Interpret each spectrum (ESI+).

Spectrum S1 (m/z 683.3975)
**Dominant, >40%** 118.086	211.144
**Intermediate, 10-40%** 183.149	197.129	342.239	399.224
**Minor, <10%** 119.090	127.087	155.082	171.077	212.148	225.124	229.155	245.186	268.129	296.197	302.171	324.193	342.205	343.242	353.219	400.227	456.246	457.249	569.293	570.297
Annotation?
Tentative composition C32H55N6O10+. Another ion of the same compound would help confirm this. RT 161 s.

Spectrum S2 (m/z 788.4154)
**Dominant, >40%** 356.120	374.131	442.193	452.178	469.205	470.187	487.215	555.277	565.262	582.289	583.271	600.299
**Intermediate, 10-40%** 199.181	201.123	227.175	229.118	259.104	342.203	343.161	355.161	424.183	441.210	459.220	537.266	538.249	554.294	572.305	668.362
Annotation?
Fragment formulas: 668.362 C30H50N7O10+, 600.299 C25H42N7O10+, 342.203 C16H28N3O5+, 259.104 C9H15N4O5+, 229.118 C10H17N2O4+, 227.175 C12H23N2O2+. C33H58N9O13+; most likely C33H57N9O13 as [M+H]+. No structure assigned. RT 185 s.

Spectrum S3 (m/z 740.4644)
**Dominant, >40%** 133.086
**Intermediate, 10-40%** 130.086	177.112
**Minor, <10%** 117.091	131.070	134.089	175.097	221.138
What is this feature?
Likely HO-PEG16-OH, OCCOCCOCCOCCOCCOCCOCCOCCOCCOCCOCCOCCOCCOCCOCCOCCO or a close isomer (C32H66O17, [M+NH4]+). RT 196 s.
Structure candidates for C32H66O17 [M+NH4]+, most likely first: 0.48 HO-PEG16-OH, OCCOCCOCCOCCOCCOCCOCCOCCOCCOCCOCCOCCOCCOCCOCCOCCO; 0.03 CCOC(O)COCCOCCOCCOCCOCCOCCOCCOCCOCCOCCOCCOCCOCCOCCO; 0.49 none of these

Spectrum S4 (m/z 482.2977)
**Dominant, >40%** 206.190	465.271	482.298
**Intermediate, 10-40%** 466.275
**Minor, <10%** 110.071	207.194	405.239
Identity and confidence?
Losses from the precursor: NH3 to 465.271. No formula scored well. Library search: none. RT 197 s.

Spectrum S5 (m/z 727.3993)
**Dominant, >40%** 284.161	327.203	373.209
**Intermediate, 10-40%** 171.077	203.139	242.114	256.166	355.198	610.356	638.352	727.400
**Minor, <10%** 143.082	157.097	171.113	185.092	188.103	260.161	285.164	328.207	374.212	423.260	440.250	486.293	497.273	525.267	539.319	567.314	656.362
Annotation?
Fragment formulas: 284.161 C13H22N3O4+, 256.166 C12H22N3O3+, 242.114 C10H16N3O4+, 171.077 C7H11N2O3+. Tentative composition C32H55N8O11+. RT 163 s.

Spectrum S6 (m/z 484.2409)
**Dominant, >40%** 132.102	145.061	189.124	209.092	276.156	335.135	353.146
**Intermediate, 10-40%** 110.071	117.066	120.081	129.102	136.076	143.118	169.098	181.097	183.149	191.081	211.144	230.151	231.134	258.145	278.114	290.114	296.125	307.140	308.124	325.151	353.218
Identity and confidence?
C21H34N5O8+; most likely C21H33N5O8 as [M+H]+. No structure assigned. RT 151 s.

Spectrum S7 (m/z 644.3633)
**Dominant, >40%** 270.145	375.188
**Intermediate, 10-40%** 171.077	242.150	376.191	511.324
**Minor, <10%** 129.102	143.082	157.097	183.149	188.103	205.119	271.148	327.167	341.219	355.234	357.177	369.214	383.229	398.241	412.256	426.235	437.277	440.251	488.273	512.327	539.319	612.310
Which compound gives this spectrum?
C28H50N7O10+; most likely C28H49N7O10 as [M+H]+. No structure assigned. RT 153 s.

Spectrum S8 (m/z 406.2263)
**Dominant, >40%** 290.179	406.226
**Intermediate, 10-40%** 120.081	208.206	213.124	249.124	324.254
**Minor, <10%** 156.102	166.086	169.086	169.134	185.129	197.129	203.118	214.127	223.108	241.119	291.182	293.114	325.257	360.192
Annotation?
Small ions: 156.102 C8H14NO2+, 120.081 C8H10N+. No formula scored well. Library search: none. RT 200 s.

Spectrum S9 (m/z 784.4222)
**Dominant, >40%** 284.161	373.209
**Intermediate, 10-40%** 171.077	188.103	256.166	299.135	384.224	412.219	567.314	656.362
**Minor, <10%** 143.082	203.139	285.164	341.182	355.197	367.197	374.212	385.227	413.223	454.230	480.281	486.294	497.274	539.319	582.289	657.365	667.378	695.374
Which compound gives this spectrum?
C34H58N9O12+; most likely C34H57N9O12 as [M+H]+. No structure assigned. RT 162 s.

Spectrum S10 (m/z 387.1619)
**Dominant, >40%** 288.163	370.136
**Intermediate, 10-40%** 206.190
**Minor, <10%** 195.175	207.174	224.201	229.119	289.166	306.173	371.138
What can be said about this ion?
Losses from the precursor: NH3 to 370.136. Formula candidates: C14H31N2O6S2+ 0.69; C16H28N4O3PS+ 0.10. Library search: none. RT 184 s.

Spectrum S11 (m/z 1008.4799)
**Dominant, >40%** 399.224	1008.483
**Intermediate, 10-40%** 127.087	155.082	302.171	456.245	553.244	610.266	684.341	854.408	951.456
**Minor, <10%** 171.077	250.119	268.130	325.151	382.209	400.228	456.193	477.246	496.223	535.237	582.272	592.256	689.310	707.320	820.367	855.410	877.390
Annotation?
Tentative composition C46H70N7O18+. Another ion of the same compound would help confirm this. RT 169 s.

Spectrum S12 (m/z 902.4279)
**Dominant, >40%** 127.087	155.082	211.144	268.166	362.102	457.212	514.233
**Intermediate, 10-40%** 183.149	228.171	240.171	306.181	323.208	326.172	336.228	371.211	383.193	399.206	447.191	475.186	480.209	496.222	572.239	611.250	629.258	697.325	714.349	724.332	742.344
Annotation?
Small ions: 155.082 C7H11N2O2+, 127.087 C6H11N2O+. No formula scored well. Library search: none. RT 192 s.

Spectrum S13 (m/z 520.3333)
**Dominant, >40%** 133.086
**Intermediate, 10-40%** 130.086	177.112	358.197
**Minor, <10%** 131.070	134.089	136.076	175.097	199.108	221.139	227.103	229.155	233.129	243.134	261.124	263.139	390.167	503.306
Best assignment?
Likely undecaethylene glycol, OCCOCCOCCOCCOCCOCCOCCOCCOCCOCCOCCO or a close isomer (C22H46O12, [M+NH4]+). RT 164 s.
Structure candidates for C22H46O12 [M+NH4]+, most likely first: 0.39 undecaethylene glycol, OCCOCCOCCOCCOCCOCCOCCOCCOCCOCCOCCO; 0.61 none of these

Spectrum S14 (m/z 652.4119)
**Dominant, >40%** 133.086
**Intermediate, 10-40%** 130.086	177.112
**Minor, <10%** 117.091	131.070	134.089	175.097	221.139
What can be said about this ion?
Peaks explained: 177.112 C8H17O4+, 133.086 C6H13O3+. Tentative composition C28H62NO15+. RT 185 s.

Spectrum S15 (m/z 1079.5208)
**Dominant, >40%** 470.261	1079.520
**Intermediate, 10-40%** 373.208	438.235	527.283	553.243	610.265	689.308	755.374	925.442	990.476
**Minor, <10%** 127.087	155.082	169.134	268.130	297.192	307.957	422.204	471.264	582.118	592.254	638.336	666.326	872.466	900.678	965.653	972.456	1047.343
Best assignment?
Assigned ions: 169.134 C9H17N2O+, 155.082 C7H11N2O2+, 127.087 C6H11N2O+. Tentative composition C47H75N12O15S+. RT 164 s.

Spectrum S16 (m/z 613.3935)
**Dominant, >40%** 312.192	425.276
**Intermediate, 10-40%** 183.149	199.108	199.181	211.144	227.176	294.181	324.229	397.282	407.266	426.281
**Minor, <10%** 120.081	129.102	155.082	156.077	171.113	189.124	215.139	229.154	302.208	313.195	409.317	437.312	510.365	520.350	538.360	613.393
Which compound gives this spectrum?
Small ions: 171.113 C8H15N2O2+, 129.102 C6H13N2O+, 120.081 C8H10N+. Formula candidates: C29H53N6O8+ 0.13. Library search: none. RT 181 s.

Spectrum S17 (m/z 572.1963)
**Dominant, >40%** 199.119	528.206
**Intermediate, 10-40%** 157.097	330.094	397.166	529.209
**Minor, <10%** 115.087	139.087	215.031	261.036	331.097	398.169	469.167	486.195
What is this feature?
Losses from the precursor: CO2 to 528.206. C22H34N7O7S2+; most likely C22H33N7O7S2 as [M+H]+. No structure assigned. Likely class: Carboxylic acids and derivatives. RT 166 s.

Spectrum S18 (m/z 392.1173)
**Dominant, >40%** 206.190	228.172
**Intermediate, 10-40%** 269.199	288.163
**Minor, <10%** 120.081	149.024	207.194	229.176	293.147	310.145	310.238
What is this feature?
Tentative composition C14H27NNaO6S2+. RT 184 s.

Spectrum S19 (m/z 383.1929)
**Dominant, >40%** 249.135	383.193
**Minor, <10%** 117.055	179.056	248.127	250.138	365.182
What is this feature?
Formula candidates: C17H27N4O6+ 0.59. Top candidate: [M+H]+ of C17H26N4O6. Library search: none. RT 190 s.

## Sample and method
Organism: Pseudomonas sp. OV286
Mass spectrometer: Q Exactive
Sample metadata: extract: methanol-water (1:1); material: culture supernatant; strain: Pseudomonas sp. OV286; medium: R2A; method: C18 reverse phase, positive mode, Q Exactive
Title: Populus trees 153 microbial isolates
Keywords: Populus tree, Plant-microbiome
